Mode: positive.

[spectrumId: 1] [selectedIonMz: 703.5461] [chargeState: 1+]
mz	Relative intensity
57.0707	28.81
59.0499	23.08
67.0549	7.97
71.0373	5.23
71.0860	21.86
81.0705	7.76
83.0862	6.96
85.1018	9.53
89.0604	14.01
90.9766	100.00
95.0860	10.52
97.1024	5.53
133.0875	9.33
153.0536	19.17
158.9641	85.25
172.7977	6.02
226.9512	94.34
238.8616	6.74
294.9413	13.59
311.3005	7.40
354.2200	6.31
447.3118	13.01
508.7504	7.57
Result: No confident match or formula. Retention 7.0 min.

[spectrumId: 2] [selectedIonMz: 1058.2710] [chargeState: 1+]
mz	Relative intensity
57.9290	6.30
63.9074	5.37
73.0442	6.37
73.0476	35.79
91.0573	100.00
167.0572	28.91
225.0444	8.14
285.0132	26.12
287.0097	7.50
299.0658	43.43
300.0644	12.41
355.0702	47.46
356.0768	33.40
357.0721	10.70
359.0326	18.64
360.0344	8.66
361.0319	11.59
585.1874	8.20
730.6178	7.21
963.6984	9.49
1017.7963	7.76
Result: Likely siloxane background ion. Retention 7.1 min.

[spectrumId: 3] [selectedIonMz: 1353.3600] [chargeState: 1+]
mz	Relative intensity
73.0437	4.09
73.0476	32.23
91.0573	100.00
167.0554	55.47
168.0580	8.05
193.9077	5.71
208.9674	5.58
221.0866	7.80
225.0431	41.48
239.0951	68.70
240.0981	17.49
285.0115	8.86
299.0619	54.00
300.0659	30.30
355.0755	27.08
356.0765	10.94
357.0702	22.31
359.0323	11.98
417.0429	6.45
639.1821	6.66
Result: Likely siloxane background ion. Retention 7.2 min.

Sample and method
Acquired on: Q Exactive
Preparation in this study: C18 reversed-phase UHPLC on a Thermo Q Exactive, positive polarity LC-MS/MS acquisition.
Run details: run type: standard; method: C18 RP-UHPLC, positive mode, Q Exactive
Dataset: ONR HumanStudy
